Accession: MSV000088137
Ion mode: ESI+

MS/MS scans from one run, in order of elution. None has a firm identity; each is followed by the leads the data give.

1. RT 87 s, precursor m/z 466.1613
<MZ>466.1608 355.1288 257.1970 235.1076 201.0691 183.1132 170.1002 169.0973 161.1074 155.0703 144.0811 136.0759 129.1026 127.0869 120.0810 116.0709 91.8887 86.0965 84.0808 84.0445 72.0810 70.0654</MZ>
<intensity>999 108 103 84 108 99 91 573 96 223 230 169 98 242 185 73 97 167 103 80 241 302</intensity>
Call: Fragments with one fitting formula: 169.0973 C8H13N2O2+, 161.1074 C10H13N2+, 155.0703 C8H11O3+, 144.0811 C10H10N+, 136.0759 C8H10NO+, 129.1026 C6H13N2O+, 127.0869 C6H11N2O+, 120.0810 C8H10N+, 116.0709 C5H10NO2+, 86.0965 C5H12N+, 84.0808 C5H10N+, 84.0445 C4H6NO+, 72.0810 C4H10N+, 70.0654 C4H8N+. Often a marker: 136.0759 (tyrosine immonium), 120.0810 (phenylalanine immonium), 86.0965 (leucine or isoleucine immonium); isomers are possible. Candidate ion formulas, none certain: C24H24N3O7+, score 0.32. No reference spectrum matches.

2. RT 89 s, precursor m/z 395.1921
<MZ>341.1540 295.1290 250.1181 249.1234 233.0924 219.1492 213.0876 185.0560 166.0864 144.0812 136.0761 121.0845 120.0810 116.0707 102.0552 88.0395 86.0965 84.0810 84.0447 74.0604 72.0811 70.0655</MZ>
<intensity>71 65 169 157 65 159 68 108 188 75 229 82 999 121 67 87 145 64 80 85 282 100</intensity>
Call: Fragments with one fitting formula: 144.0812 C10H10N+, 136.0761 C8H10NO+, 120.0810 C8H10N+, 116.0707 C5H10NO2+, 102.0552 C4H8NO2+, 88.0395 C3H6NO2+, 86.0965 C5H12N+, 84.0810 C5H10N+, 84.0447 C4H6NO+, 74.0604 C3H8NO+, 72.0811 C4H10N+, 70.0655 C4H8N+. Often a marker: 136.0761 (tyrosine immonium), 120.0810 (phenylalanine immonium); isomers are possible. Candidate ion formulas, none certain: C18H27N4O6+, score 0.29. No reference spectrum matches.

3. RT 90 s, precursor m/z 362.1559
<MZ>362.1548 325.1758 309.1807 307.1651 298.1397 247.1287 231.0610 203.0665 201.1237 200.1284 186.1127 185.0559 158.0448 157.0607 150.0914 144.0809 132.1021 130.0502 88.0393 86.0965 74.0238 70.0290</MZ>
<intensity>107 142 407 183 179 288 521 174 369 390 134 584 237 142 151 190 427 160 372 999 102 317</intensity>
<label>"C14H24N3O8+ precursor" "" "" "" "C13H20N3O5+" "C10H19N2O5+" "C8H11N2O6+" "C7H11N2O5+" "C9H17N2O3+" "C10H18NO3+" "C9H16NO3+" "C7H9N2O4+" "C6H8NO4+" "C6H9N2O3+" "C9H12NO+" "C10H10N+" "C6H14NO2+" "C5H8NO3+" "C3H6NO2+" "C5H12N+" "C2H4NO2+" "C3H4NO+"</label>
Call: C14H24N3O8+; most likely C14H23N3O8 as [M+H]+. No structure assigned. (p = 0.99).
Ranked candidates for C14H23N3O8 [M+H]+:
Asp-Asp-Ile, CCC(C)C(NC(=O)C(CC(=O)O)NC(=O)C(N)CC(=O)O)C(=O)O (11%)
Asp-Asp-Leu, CC(C)CC(NC(=O)C(CC(=O)O)NC(=O)C(N)CC(=O)O)C(=O)O (10%)
something else (79%)

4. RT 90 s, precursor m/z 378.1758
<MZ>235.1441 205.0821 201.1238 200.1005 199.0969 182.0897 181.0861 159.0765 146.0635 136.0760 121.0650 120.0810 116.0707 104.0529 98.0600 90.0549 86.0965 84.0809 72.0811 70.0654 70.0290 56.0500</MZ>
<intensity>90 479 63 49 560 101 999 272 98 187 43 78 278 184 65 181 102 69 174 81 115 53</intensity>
<label>"" "" "" "" "C10H15O4+" "" "C10H13O3+" "" "" "" "C8H9O+" "" "" "" "" "" "" "" "" "" "" ""</label>
Call: Best ion formula, uncertain: C16H28NO9+. (p = 0.79)

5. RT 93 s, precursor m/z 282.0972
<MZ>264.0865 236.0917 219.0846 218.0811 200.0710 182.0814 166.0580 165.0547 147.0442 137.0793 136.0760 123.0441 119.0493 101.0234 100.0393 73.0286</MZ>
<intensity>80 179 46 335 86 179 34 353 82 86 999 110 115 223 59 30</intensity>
<label>"C13H14NO5+" "C12H14NO4+" "" "C12H12NO3+" "C12H10NO2+" "C9H12NO3+" "" "C9H9O3+" "C9H7O2+" "" "C8H10NO+ tyrosine immonium" "C7H7O2+" "C8H7O+" "C4H5O3+" "C4H6NO2+" ""</label>
Call: [M+H]+ of C13H15NO6, probably O=C(O)CCC(=O)NC(Cc1ccc(O)cc1)C(=O)O. (p = 0.74).
Ranked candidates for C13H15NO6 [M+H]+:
O=C(O)CCC(=O)NC(Cc1ccc(O)cc1)C(=O)O (74%)
something else (26%)

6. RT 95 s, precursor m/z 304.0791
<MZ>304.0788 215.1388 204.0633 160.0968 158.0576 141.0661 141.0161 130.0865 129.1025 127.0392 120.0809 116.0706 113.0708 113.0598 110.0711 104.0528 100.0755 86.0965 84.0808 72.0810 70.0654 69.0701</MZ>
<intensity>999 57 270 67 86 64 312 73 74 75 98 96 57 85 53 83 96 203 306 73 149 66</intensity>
<label>"C13H15NNaO6+ precursor" "" "C9H11NNaO3+" "" "C8H9NNaO+" "" "C4H6NaO4+" "C6H12NO2+" "" "C6H7O3+" "C8H10N+" "C5H10NO2+" "" "C6H9O2+" "" "" "C5H10NO+" "C5H12N+" "C5H10N+" "C4H10N+" "C4H8N+" "C5H9+"</label>
Call: C13H15NNaO6+; most likely C13H15NO6 as [M+Na]+. No structure assigned. Another ion of the same compound would help confirm this. (p = 0.80)

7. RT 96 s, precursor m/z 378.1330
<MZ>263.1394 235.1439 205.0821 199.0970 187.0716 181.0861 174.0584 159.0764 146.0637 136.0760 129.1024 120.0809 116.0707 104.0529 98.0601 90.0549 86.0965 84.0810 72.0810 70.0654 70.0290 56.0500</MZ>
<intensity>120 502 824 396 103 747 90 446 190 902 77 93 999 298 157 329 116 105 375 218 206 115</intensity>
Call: Candidate ion formulas, none certain: C14H24N3O7S+, score 0.63. If right, neutral C14H23N3O7S, [M+H]+. Under C14H24N3O7S+: fragment formulas: 235.1439 C13H19N2O2+, 205.0821 C7H13N2O5+, 199.0970 C10H15O4+, 187.0716 C7H11N2O4+, 181.0861 C10H13O3+, 174.0584 C7H12NO2S+, 159.0764 C6H11N2O3+, 146.0637 C6H12NOS+, 136.0760 C8H10NO+, 129.1024 C6H13N2O+, 120.0809 C8H10N+, 116.0707 C5H10NO2+, 104.0529 C4H10NS+, 98.0601 C5H8NO+, 90.0549 C3H8NO2+, 86.0965 C5H12N+, 84.0810 C5H10N+, 72.0810 C4H10N+, 70.0654 C4H8N+, 70.0290 C3H4NO+, 56.0500 C3H6N+. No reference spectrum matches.

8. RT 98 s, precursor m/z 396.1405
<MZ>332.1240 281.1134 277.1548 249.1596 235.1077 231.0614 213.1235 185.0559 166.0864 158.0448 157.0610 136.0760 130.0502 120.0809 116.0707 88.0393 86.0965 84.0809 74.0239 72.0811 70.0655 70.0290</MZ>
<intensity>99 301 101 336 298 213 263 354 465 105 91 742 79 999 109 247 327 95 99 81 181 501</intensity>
<label>"C16H18N3O5+" "C13H17N2O5+" "C15H21N2O3+" "C14H21N2O2+" "C12H15N2O3+" "C8H11N2O6+" "C10H17N2O3+" "C7H9N2O4+" "C9H12NO2+" "C6H8NO4+" "C6H9N2O3+" "C8H10NO+" "C5H8NO3+" "C8H10N+" "C5H10NO2+" "C3H6NO2+" "C5H12N+" "C5H10N+" "C2H4NO2+" "C4H10N+" "C4H8N+" "C3H4NO+"</label>
Call: [M+H]+ of C17H21N3O8; a weak lead is Asp-Asp-Phe, NC(CC(=O)O)C(=O)NC(CC(=O)O)C(=O)NC(Cc1ccccc1)C(=O)O or something close to it. (p = 0.51).
Ranked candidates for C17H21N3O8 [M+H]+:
NC(CC(=O)NC(CC(=O)O)C(=O)NC(Cc1ccccc1)C(=O)O)C(=O)O (20%)
Asp-Asp-Phe, NC(CC(=O)O)C(=O)NC(CC(=O)O)C(=O)NC(Cc1ccccc1)C(=O)O (16%)
something else (64%)

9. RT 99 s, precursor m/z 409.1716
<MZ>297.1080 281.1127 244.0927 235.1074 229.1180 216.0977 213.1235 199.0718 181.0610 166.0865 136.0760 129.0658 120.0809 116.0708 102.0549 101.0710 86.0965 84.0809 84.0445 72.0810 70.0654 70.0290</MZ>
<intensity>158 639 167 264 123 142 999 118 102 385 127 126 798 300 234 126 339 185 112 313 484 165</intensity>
<label>"C13H17N2O6+" "C13H17N2O5+" "C9H14N3O5+" "C12H15N2O3+" "C10H17N2O4+" "C8H14N3O4+" "C10H17N2O3+" "C8H11N2O4+" "C8H9N2O3+" "C9H12NO2+" "C8H10NO+" "C5H9N2O2+" "C8H10N+" "C5H10NO2+" "C4H8NO2+" "C4H9N2O+" "C5H12N+" "C5H10N+" "C4H6NO+" "C4H10N+" "C4H8N+" "C3H4NO+"</label>
Call: [M+H]+ of C18H24N4O7; a weak lead is Glu-Asn-Phe, NC(=O)CC(NC(=O)C(N)CCC(=O)O)C(=O)NC(Cc1ccccc1)C(=O)O or something close to it. (p = 0.52).
Ranked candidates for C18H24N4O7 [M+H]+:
Asn-Glu-Phe, NC(=O)CC(N)C(=O)NC(CCC(=O)O)C(=O)NC(Cc1ccccc1)C(=O)O (28%)
Glu-Asn-Phe, NC(=O)CC(NC(=O)C(N)CCC(=O)O)C(=O)NC(Cc1ccccc1)C(=O)O (7%)
something else (65%)

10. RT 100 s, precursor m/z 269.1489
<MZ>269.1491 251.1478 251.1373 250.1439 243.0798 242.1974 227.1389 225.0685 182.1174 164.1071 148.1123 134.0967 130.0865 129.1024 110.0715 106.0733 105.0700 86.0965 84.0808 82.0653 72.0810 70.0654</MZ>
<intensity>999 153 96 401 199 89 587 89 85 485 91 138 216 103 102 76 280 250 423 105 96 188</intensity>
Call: Mass differences fit C2H2O to 227.1389. Candidate ion formulas, none certain: C13H21N2O4+, score 0.61. If right, neutral C13H20N2O4, [M+H]+. Under C13H21N2O4+: fragments: 227.1389 C11H19N2O3+, 182.1174 C10H16NO2+, 164.1071 C10H14NO+, 148.1123 C10H14N+, 134.0967 C9H12N+, 130.0865 C6H12NO2+, 129.1024 C6H13N2O+, 105.0700 C8H9+, 86.0965 C5H12N+, 84.0808 C5H10N+, 82.0653 C5H8N+, 72.0810 C4H10N+, 70.0654 C4H8N+. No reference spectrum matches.

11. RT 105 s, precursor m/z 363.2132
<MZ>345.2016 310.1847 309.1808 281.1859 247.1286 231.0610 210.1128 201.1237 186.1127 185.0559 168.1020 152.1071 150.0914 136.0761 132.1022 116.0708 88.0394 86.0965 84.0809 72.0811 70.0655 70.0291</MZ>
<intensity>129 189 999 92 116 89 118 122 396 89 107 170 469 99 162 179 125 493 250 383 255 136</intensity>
<label>"C16H29N2O6+" "" "C16H25N2O4+" "C15H25N2O3+" "C10H19N2O5+" "" "" "C9H17N2O3+" "C9H16NO3+" "C7H9N2O4+" "C9H14NO2+" "C9H14NO+" "C9H12NO+" "C8H10NO+" "C6H14NO2+" "C5H10NO2+" "C3H6NO2+" "C5H12N+" "C5H10N+" "C4H10N+" "C4H8N+" "C3H4NO+"</label>
Call: C16H31N2O7+; most likely C16H30N2O7 as [M+H]+. No structure assigned. (p = 0.88)

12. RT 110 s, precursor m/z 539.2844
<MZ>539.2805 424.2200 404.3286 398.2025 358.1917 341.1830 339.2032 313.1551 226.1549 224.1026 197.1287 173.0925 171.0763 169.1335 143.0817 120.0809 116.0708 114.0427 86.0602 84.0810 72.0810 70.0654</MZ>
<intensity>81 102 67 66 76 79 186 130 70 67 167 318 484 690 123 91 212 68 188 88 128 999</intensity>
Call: Fragments with one fitting formula: 173.0925 C7H13N2O3+, 171.0763 C7H11N2O3+, 169.1335 C9H17N2O+, 143.0817 C6H11N2O2+, 120.0809 C8H10N+, 116.0708 C5H10NO2+, 86.0602 C4H8NO+, 84.0810 C5H10N+, 72.0810 C4H10N+, 70.0654 C4H8N+. Often a marker: 70.0654 (proline immonium); isomers are possible. Formula: undetermined. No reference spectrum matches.

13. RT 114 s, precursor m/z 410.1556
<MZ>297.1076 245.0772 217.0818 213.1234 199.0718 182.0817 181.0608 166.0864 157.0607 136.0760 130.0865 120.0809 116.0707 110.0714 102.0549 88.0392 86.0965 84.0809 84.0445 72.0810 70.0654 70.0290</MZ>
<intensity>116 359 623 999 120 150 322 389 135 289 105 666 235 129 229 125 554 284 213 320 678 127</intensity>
<label>"C13H17N2O6+" "C9H13N2O6+" "C8H13N2O5+" "C10H17N2O3+" "C8H11N2O4+" "C9H12NO3+" "C8H9N2O3+" "C9H12NO2+" "C6H9N2O3+" "C8H10NO+" "C6H12NO2+" "C8H10N+" "C5H10NO2+" "C5H8N3+" "C4H8NO2+" "C3H6NO2+" "C5H12N+" "C5H10N+" "C4H6NO+" "C4H10N+" "C4H8N+" "C3H4NO+"</label>
Call: [M+H]+ of C18H23N3O8; a weak lead is Asp-Glu-Phe, NC(CC(=O)O)C(=O)NC(CCC(=O)O)C(=O)NC(Cc1ccccc1)C(=O)O or something close to it. (p = 0.52).
Ranked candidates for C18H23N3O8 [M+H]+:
Asp-Glu-Phe, NC(CC(=O)O)C(=O)NC(CCC(=O)O)C(=O)NC(Cc1ccccc1)C(=O)O (38%)
Glu-Asp-Phe, NC(CCC(=O)O)C(=O)NC(CC(=O)O)C(=O)NC(Cc1ccccc1)C(=O)O (12%)
something else (50%)

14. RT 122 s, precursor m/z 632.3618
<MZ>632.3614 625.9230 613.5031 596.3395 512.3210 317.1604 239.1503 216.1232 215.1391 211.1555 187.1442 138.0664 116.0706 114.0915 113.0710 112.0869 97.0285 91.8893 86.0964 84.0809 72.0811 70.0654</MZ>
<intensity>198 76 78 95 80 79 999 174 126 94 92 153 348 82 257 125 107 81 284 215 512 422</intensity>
<label>"C27H50N7O10+ precursor" "" "" "C27H46N7O8+" "" "" "C11H19N4O2+" "C10H18NO4+" "C10H19N2O3+" "C10H19N4O+" "C9H19N2O2+" "C6H8N3O+" "C5H10NO2+" "C6H12NO+" "C5H9N2O+" "C5H10N3+" "C5H5O2+" "" "C5H12N+" "C5H10N+" "C4H10N+" "C4H8N+"</label>
Call: C27H50N7O10+; most likely C27H49N7O10 as [M+H]+. No structure assigned. (p = 0.71)

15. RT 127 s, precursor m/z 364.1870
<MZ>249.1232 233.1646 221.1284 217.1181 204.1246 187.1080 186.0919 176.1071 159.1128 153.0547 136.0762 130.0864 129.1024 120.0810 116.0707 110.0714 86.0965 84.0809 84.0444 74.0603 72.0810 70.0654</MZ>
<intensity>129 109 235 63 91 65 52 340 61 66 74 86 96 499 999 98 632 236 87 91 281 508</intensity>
<label>"C13H17N2O3+" "C14H21N2O+" "C12H17N2O2+" "C9H17N2O4+" "" "C8H15N2O3+" "C12H12NO+" "C11H14NO+" "C7H15N2O2+" "C8H9O3+" "C8H10NO+" "C6H12NO2+" "C6H13N2O+" "C8H10N+" "C5H10NO2+" "C5H8N3+" "C5H12N+" "C5H10N+" "C4H6NO+" "C3H8NO+" "C4H10N+" "C4H8N+"</label>
Call: [M+H]+ of C18H25N3O5; a weak lead is Phe-Thr-Pro, CC(O)C(NC(=O)C(N)Cc1ccccc1)C(=O)N1CCCC1C(=O)O or something close to it. Class: Carboxylic acids and derivatives. (p = 0.61).
Ranked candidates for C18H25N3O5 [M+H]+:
Phe-Thr-Pro, CC(O)C(NC(=O)C(N)Cc1ccccc1)C(=O)N1CCCC1C(=O)O (61%)
Thr-Phe-Pro, CC(O)C(N)C(=O)NC(Cc1ccccc1)C(=O)N1CCCC1C(=O)O (6%)
something else (33%)

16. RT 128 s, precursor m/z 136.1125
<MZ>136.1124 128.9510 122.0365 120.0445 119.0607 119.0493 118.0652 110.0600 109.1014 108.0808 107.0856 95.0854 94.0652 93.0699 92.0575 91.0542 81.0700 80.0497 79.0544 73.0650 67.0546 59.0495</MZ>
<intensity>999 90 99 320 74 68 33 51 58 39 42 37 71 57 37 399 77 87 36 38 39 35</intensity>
<label>"C9H14N+ precursor" "" "" "" "" "" "" "" "C8H13+" "C7H10N+" "C8H11+" "C7H11+" "C6H8N+" "C7H9+" "" "C7H7+" "C6H9+" "C5H6N+" "C6H7+" "" "C5H7+" ""</label>
Call: Best ion formula, uncertain: C9H14N+. May be an in-source fragment. (p = 0.72)

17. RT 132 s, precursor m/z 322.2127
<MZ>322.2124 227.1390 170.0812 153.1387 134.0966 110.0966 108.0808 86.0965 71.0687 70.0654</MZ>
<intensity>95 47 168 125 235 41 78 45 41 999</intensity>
<label>"C17H28N3O3+ precursor" "C11H19N2O3+" "C8H12NO3+" "C9H17N2+" "C9H12N+" "C7H12N+" "C7H10N+" "C5H12N+" "" "C4H8N+"</label>
Call: Best ion formula, uncertain: C17H28N3O3+. (p = 0.51)

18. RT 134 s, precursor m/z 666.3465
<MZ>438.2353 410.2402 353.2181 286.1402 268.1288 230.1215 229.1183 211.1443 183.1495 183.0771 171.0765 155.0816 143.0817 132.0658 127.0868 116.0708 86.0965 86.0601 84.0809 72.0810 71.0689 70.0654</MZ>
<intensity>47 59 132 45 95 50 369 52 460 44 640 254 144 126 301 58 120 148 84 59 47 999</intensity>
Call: Fragments with one fitting formula: 171.0765 C7H11N2O3+, 155.0816 C7H11N2O2+, 143.0817 C6H11N2O2+, 132.0658 C5H10NO3+, 127.0868 C6H11N2O+, 116.0708 C5H10NO2+, 86.0965 C5H12N+, 86.0601 C4H8NO+, 84.0809 C5H10N+, 72.0810 C4H10N+, 70.0654 C4H8N+. Often a marker: 70.0654 (proline immonium); isomers are possible. Candidate ion formulas, none certain: C29H52N3O14+, score 0.13. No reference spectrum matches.

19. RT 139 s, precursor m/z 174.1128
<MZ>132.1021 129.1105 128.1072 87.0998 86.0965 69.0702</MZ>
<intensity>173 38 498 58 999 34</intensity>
<label>"C6H14NO2+" "" "C7H14NO+" "" "C5H12N+" ""</label>
Call: [M+H]+ of C8H15NO3; a weak lead is N-acetyl-l-leucine, CC(=O)NC(CC(C)C)C(=O)O or something close to it. (p = 0.64).
Ranked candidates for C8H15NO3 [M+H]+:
N-acetyl-l-leucine, CC(=O)NC(CC(C)C)C(=O)O (64%)
N-Acetyl-allo-isoleucine, CCC(C)C(NC(C)=O)C(=O)O (6%)
N-acetyl-d-norleucine, CCCCC(NC(C)=O)C(=O)O (6%)
something else (24%)

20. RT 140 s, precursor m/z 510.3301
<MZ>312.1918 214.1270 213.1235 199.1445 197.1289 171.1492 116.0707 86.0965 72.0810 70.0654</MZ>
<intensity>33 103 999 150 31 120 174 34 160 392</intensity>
<label>"" "" "C10H17N2O3+" "C10H19N2O2+" "" "C9H19N2O+" "C5H10NO2+" "" "C4H10N+" "C4H8N+"</label>
Call: [M+H]+ of C25H43N5O6; a weak lead is CC(C)C(N)C(=O)NC(C(=O)NC(C(=O)N1CCCC1C(=O)N1CCCC1C(=O)O)C(C)C)C(C)C or something close to it. Class: Polypeptides. (p = 0.66).
Ranked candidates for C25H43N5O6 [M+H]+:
CC(C)C(N)C(=O)NC(C(=O)NC(C(=O)N1CCCC1C(=O)N1CCCC1C(=O)O)C(C)C)C(C)C (66%)
something else (34%)

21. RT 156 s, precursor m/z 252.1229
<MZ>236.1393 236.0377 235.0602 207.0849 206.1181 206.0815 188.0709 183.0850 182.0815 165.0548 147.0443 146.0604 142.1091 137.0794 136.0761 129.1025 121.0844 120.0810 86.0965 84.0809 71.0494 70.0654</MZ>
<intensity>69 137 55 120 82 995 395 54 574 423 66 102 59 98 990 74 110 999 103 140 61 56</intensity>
<label>"" "" "" "" "C12H16NO2+" "C11H12NO3+" "C11H10NO2+" "" "C9H12NO3+" "C9H9O3+" "C9H7O2+" "C9H8NO+" "" "" "C8H10NO+" "" "" "C8H10N+" "C5H12N+" "C5H10N+" "C4H7O+" "C4H8N+"</label>
Call: Likely Tyr-C4:0, CCCC(=O)NC(Cc1ccc(O)cc1)C(=O)O or a close isomer (C13H17NO4, [M+H]+). (p = 0.79).
Ranked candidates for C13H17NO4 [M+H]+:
Tyr-C4:0, CCCC(=O)NC(Cc1ccc(O)cc1)C(=O)O (46%)
CC(C)C(=O)NC(Cc1ccc(O)cc1)C(=O)O (3%)
something else (51%)

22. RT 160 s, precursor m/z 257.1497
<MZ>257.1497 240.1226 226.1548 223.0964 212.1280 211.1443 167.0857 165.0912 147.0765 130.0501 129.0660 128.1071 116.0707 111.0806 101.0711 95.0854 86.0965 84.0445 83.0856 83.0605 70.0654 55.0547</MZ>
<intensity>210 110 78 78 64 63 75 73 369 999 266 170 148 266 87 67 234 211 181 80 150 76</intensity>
<label>"C12H21N2O4+ precursor" "C12H18NO4+" "" "" "C11H18NO3+" "C11H19N2O2+" "" "C10H13O2+" "C5H11N2O3+" "C5H8NO3+" "C5H9N2O2+" "C7H14NO+" "C5H10NO2+" "C7H11O+" "C4H9N2O+" "C7H11+" "C5H12N+" "C4H6NO+" "C6H11+" "C4H7N2+" "C4H8N+" "C4H7+"</label>
Call: C12H21N2O4+; most likely C12H20N2O4 as [M+H]+. No structure assigned. (p = 0.70).
Ranked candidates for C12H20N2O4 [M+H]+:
N(2)-[(2E)-3-methylhex-2-enoyl]-glutamine, CCCC(C)=CC(=O)NC(CCC(N)=O)C(=O)O (17%)
5-amino-2-(hept-2-enoylamino)-5-oxopentanoic acid, CCCCC=CC(=O)NC(CCC(N)=O)C(=O)O (in silico) (6%)
something else (77%)
